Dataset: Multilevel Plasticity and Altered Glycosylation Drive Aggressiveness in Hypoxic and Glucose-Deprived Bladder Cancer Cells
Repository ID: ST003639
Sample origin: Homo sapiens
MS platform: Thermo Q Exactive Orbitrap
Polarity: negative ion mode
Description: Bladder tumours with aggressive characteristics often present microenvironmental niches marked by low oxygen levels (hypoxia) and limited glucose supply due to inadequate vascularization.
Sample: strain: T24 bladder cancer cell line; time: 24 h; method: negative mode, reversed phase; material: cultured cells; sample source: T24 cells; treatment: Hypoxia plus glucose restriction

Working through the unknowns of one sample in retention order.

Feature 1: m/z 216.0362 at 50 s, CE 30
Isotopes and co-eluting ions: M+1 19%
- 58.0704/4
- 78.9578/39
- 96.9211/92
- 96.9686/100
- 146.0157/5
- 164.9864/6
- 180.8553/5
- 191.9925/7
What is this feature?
Likely inorganic or metal-containing ion.

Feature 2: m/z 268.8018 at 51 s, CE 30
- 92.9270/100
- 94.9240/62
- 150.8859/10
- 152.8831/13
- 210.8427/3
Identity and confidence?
Likely inorganic or metal-containing ion.

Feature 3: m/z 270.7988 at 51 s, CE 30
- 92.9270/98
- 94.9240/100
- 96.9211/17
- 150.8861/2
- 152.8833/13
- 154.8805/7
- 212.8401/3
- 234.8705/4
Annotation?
Likely inorganic or metal-containing ion.

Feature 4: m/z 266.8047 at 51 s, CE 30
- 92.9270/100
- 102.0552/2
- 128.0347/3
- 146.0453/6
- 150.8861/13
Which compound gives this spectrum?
Probably not a sample metabolite as such: salt cluster ion, Cl5Na4-.

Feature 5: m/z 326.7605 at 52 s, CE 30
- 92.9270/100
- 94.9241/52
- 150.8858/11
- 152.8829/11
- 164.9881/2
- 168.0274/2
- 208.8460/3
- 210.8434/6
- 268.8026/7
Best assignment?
Likely inorganic or metal-containing ion.

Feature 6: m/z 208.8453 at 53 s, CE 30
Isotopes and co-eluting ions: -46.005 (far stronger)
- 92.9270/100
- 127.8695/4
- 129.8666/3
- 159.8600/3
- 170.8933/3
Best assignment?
Likely inorganic or metal-containing ion.

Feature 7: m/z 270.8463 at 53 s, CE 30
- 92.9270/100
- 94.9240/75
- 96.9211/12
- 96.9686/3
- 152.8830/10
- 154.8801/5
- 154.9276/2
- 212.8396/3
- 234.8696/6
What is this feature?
Likely inorganic or metal-containing ion. The spectrum may be mixed.

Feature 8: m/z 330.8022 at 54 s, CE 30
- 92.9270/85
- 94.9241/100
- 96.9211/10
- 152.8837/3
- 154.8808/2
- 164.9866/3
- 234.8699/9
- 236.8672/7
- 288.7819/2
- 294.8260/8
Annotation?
Likely inorganic or metal-containing ion.
